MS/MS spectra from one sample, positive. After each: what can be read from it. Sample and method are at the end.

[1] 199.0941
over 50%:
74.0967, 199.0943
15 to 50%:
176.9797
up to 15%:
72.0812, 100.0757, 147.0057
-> Unassigned. RT = 0.5 min

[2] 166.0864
over 50%:
120.0807 [C8H10N+ phenylalanine immonium]
15 to 50%:
142.9670
up to 15%:
84.9597, 123.0439 [C7H7O2+ (loss of C2H5N)], 148.0394
-> [M+H]+ of C9H11NO2, probably Phenylalanine, NC(Cc1ccccc1)C(=O)O. This scan alone may not settle the call. RT = 0.5 min.
Candidates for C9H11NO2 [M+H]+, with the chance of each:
Phenylalanine, NC(Cc1ccccc1)C(=O)O (0.79)
other (0.21)

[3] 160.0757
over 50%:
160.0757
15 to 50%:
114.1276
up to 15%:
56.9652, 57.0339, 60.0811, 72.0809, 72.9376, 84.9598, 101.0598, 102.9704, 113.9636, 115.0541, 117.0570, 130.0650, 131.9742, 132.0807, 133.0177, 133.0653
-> Tentative composition C10H10NO+. RT = 0.5 min

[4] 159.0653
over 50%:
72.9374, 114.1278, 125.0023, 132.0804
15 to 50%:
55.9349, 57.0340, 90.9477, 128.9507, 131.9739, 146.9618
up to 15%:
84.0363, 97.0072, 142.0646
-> Reads as inorganic or metal-containing ion. This scan alone may not settle the call. RT = 0.5 min

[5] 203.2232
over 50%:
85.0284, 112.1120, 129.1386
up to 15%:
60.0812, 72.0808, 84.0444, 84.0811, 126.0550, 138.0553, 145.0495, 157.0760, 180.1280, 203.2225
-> [M+H]+ of C10H26N4: Spermine, NCCCNCCCCNCCCN. Some main peaks are unassigned, so the spectrum may be mixed. RT = 0.5 min

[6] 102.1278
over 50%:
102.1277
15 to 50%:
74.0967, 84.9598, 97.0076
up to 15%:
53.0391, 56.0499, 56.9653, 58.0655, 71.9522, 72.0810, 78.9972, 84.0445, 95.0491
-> Ion formula C6H16N+; adduct and structure open. RT = 0.5 min

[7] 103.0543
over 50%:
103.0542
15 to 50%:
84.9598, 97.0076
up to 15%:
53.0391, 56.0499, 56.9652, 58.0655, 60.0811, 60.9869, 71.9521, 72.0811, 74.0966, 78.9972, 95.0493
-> Ion formula C8H7+; adduct and structure open. This scan alone may not settle the call. RT = 0.5 min

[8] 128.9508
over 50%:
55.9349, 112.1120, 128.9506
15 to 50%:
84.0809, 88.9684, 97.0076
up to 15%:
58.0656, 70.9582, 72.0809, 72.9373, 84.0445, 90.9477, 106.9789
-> Reads as inorganic or metal-containing ion. RT = 0.5 min

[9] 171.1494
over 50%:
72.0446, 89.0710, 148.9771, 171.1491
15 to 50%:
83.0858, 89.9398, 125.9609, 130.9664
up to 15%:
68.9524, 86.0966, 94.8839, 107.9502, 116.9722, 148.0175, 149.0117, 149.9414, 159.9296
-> Tentative composition C9H19N2O+. RT = 0.6 min

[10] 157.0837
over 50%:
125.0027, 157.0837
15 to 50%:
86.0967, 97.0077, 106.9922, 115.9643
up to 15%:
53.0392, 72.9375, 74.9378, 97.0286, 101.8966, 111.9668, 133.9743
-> Fragments with one fitting formula: 97.0286 C5H5O2+. RT = 0.6 min

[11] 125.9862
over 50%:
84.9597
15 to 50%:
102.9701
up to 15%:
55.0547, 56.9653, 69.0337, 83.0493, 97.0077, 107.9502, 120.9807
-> Reads as calcium adduct ion (CaC3H4NO2+). RT = 0.7 min

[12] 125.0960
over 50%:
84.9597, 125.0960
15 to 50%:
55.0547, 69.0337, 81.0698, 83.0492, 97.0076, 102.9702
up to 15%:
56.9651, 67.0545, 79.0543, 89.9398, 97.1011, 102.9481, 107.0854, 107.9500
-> Likely formula C8H12O ([M+H]+, ion C8H13O+). RT = 0.7 min

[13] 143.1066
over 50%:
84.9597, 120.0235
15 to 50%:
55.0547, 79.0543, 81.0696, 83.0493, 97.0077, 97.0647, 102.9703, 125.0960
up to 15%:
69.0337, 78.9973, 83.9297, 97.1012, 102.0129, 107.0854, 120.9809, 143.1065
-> Tentative composition C8H15O2+. Some main peaks are unassigned, so the spectrum may be mixed. RT = 0.7 min

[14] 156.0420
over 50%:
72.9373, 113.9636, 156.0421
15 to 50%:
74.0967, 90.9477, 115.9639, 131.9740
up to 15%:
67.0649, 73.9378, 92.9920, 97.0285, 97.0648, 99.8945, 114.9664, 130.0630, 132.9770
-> Fragments with one fitting formula: 97.0285 C5H5O2+. RT = 0.8 min

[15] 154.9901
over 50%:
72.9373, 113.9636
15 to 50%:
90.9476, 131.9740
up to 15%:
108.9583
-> Reads as inorganic or metal-containing ion. RT = 0.8 min

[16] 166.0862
over 50%:
120.0807 [C8H10N+ phenylalanine immonium]
15 to 50%:
84.9598, 142.9669
up to 15%:
102.9700
-> [M+H]+ of C9H11NO2, probably Phenylalanine, NC(Cc1ccccc1)C(=O)O. Likely class: Carboxylic acids and derivatives. RT = 0.9 min.
Candidates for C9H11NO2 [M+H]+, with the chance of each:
Phenylalanine, NC(Cc1ccccc1)C(=O)O (0.86)
other (0.14)

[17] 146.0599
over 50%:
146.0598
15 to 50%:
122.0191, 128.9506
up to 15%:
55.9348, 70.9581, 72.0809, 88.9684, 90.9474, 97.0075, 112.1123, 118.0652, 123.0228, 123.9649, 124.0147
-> Ion formula C9H8NO+; adduct and structure open. This scan alone may not settle the call. RT = 1.1 min

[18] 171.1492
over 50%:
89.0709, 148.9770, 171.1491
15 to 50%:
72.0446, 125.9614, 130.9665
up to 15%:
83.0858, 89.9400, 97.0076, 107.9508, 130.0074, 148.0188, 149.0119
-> Tentative composition C9H19N2O+. RT = 1.1 min

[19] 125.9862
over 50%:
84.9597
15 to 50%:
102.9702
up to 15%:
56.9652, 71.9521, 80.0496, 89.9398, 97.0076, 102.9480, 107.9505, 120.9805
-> Reads as calcium adduct ion (CaC3H4NO2+). RT = 1.1 min

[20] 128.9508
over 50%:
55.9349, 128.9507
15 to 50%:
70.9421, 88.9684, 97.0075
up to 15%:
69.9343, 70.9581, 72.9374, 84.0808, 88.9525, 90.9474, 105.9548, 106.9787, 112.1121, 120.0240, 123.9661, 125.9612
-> Reads as inorganic or metal-containing ion. RT = 1.2 min

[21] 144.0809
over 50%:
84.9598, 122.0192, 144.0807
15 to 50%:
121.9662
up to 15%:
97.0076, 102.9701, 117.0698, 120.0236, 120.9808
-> Reads as inorganic or metal-containing ion. This scan alone may not settle the call. RT = 1.2 min

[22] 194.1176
over 50%:
135.0439 [C8H7O2+ (loss of C3H9N)], 194.1174 [precursor]
15 to 50%:
58.0656 [C3H8N+]
up to 15%:
107.0492 [C7H7O+ (loss of C4H9NO)]
-> Tentatively (4-carboxyphenyl)methyl-trimethylazanium, C[N+](C)(C)Cc1ccc(C(=O)O)cc1 (C11H16NO2, [M]+). RT = 1.3 min.
Candidates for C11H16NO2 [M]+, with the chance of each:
(4-carboxyphenyl)methyl-trimethylazanium, C[N+](C)(C)Cc1ccc(C(=O)O)cc1 (0.57)
(3-carboxyphenyl)methyl-trimethylazanium, C[N+](C)(C)Cc1cccc(C(=O)O)c1 (0.06)
other (0.37)

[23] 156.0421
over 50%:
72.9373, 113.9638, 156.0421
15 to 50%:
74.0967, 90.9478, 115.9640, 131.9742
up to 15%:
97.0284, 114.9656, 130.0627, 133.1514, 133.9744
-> Fragments with one fitting formula: 97.0284 C5H5O2+. RT = 1.3 min

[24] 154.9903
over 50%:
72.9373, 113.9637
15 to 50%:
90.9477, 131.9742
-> Reads as inorganic or metal-containing ion. RT = 1.4 min

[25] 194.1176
over 50%:
135.0440 [C8H7O2+ (loss of C3H9N)], 194.1175 [precursor]
15 to 50%:
58.0656 [C3H8N+]
-> Tentatively (4-carboxyphenyl)methyl-trimethylazanium, C[N+](C)(C)Cc1ccc(C(=O)O)cc1 (C11H16NO2, [M]+). RT = 1.6 min.
Candidates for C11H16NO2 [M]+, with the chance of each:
(4-carboxyphenyl)methyl-trimethylazanium, C[N+](C)(C)Cc1ccc(C(=O)O)cc1 (0.58)
(3-carboxyphenyl)methyl-trimethylazanium, C[N+](C)(C)Cc1cccc(C(=O)O)c1 (0.06)
other (0.36)

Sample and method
Organism: Rattus
Instrument: Q Exactive
Preparation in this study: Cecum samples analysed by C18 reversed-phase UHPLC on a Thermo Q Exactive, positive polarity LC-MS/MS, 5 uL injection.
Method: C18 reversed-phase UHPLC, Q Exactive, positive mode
Material: cecum
Data set: SEED - Rat Cecum
Keywords: SEED, CMI, rat, cecum
Accession: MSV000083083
